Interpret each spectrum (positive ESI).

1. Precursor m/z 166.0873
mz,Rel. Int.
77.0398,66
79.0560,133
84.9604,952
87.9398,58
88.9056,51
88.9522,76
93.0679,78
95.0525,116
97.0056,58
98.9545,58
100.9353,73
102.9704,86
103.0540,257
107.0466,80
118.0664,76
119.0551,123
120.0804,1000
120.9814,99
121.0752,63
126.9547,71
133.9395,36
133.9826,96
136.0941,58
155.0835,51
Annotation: Tentative composition C9H12NO2+. A better scan would help confirm this. Much of the strong signal is not assigned to this ion. It comes off at 60 s.

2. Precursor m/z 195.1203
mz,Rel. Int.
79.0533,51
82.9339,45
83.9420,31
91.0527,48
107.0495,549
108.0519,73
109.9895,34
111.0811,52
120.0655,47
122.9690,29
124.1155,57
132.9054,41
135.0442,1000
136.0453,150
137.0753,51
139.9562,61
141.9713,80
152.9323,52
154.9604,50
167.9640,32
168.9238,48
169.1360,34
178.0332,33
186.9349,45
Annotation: Tentative composition C11H16NO2+. The selected precursor is its M+1 isotope peak. (p = 0.89). It comes off at 78 s.

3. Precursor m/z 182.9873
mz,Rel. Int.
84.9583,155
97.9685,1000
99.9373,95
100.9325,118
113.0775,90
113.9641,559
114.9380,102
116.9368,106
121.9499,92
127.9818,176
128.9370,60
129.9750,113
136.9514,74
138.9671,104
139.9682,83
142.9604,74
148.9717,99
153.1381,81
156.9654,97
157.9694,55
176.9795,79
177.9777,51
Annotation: Likely inorganic or metal-containing ion. (p = 0.65). It comes off at 92 s.

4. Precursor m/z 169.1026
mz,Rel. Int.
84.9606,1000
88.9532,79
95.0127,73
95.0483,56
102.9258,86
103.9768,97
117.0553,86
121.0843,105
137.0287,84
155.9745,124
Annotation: No confident formula. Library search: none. It comes off at 95 s.

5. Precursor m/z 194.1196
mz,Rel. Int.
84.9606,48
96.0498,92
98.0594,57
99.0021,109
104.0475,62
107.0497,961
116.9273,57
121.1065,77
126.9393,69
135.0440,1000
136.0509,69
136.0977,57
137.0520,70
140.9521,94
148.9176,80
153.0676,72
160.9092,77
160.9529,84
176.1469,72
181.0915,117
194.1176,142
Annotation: Fragments with one fitting formula: 107.0497 C7H7O+. No confident formula. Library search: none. It comes off at 133 s.

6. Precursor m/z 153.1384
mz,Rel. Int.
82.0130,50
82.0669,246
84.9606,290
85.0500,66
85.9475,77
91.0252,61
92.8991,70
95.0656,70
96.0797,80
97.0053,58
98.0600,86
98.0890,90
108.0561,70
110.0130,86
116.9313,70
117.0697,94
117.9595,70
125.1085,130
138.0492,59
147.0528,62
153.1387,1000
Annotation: Tentative composition C9H17N2+. It comes off at 139 s.

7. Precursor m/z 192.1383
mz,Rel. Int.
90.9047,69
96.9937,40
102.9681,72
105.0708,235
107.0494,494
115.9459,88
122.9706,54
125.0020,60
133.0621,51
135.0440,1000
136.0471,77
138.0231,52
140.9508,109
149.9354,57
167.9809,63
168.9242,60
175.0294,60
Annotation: The ion is C12H18NO+. A better scan would help confirm this. Much of the strong signal is not assigned to this ion. It comes off at 139 s.

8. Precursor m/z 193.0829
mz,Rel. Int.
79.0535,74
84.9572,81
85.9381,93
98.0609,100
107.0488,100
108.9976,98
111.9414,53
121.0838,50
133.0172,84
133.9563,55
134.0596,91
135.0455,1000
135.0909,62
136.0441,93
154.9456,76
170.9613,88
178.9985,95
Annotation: Tentative composition C9H14NaO3+. A better scan would help confirm this. It comes off at 150 s.

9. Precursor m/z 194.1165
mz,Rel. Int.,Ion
84.9627,112,
103.9532,73,
103.9981,73,
107.0501,1000,C7H7O+ (C4H9NO lost)
109.1002,60,C8H13+ (C3H3NO2 lost)
118.9202,50,
118.9432,110,
123.0912,82,
135.0435,831,C8H7O2+ (C3H9N lost)
136.1227,110,
137.0448,76,
139.0768,92,
149.1095,82,
150.0606,92,
164.9876,64,
168.9217,112,
169.0776,89,
170.9627,110,
192.1098,92,
194.1169,140,
Annotation: The ion is C11H16NO2+. A better scan would help confirm this. (p = 0.96). It comes off at 201 s.

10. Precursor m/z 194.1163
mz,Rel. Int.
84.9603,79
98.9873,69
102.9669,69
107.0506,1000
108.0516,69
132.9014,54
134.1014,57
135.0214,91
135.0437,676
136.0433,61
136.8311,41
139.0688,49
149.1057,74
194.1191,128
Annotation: The ion is C11H16NO2+. A better scan would help confirm this. It comes off at 237 s.

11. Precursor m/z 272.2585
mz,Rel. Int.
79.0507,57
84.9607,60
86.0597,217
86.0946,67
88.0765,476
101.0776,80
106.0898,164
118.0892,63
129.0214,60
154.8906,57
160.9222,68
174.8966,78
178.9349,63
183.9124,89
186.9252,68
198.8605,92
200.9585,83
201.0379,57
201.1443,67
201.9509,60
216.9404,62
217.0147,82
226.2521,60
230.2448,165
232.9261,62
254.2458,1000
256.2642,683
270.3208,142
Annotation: The ion is C16H34NO2+. It comes off at 260 s.

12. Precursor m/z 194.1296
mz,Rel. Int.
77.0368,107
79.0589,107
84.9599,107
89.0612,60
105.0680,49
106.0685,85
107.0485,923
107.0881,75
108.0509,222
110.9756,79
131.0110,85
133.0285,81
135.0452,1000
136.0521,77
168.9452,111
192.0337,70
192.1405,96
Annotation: Tentative composition C10H16N3O+. The call may need more than this one scan. Much of the strong signal is not assigned to this ion. It comes off at 268 s.

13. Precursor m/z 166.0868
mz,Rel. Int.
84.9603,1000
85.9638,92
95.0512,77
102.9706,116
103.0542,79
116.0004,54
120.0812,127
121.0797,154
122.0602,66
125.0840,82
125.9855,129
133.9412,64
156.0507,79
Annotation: The ion is C9H12NO2+. Much of the strong signal is not assigned to this ion. It comes off at 276 s.

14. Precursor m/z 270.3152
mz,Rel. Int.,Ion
81.9630,10,
84.9612,7,
85.1011,9,
86.1060,7,
102.0920,5,
102.1291,59,
114.1276,6,
123.1185,6,
144.9241,6,
145.9318,6,
151.0199,8,
158.1889,8,
167.9387,10,
178.9139,6,
184.2055,28,C12H26N+ (C6H14 lost)
185.2095,9,
186.2219,297,C12H28N+ (C6H12 lost)
187.2234,36,
188.2296,6,
189.1094,10,
209.9792,5,
229.1461,6,
232.1510,6,
241.9040,6,
268.3195,6,
270.3152,1000,precursor
Annotation: The ion is C18H40N+. Likely class: Organonitrogen compounds. A better scan would help confirm this. (p = 0.91). It comes off at 315 s.

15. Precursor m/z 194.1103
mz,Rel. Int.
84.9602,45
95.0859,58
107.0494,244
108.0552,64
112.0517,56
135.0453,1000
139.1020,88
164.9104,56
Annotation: No confident formula. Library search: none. It comes off at 317 s.

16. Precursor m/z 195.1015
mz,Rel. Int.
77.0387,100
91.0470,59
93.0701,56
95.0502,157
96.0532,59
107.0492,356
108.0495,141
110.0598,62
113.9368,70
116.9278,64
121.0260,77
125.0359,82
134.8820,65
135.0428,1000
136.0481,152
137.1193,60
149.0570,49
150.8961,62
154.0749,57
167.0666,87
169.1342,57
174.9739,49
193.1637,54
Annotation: The ion is C11H15O3+. A better scan would help confirm this. It comes off at 320 s.

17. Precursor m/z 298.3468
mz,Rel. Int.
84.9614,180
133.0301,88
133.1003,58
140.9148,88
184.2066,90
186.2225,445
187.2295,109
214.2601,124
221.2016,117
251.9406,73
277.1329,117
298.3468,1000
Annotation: Tentative composition C20H44N+. It comes off at 341 s.

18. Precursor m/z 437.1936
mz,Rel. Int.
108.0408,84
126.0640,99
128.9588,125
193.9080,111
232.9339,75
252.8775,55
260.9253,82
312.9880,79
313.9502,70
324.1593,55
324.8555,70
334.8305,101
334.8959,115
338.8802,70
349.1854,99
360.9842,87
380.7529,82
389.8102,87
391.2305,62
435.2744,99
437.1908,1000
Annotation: Tentative composition C24H30NaO6+. A better scan would help confirm this. It comes off at 359 s.

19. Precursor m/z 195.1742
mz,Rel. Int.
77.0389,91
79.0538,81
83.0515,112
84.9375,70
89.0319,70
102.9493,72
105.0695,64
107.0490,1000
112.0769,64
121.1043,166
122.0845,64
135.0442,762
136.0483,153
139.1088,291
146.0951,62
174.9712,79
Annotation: Likely formula C13H22O ([M+H]+, ion C13H23O+). Much of the strong signal is not assigned to this ion. It comes off at 363 s.

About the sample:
MS platform: maXis
Run type: blank
Method: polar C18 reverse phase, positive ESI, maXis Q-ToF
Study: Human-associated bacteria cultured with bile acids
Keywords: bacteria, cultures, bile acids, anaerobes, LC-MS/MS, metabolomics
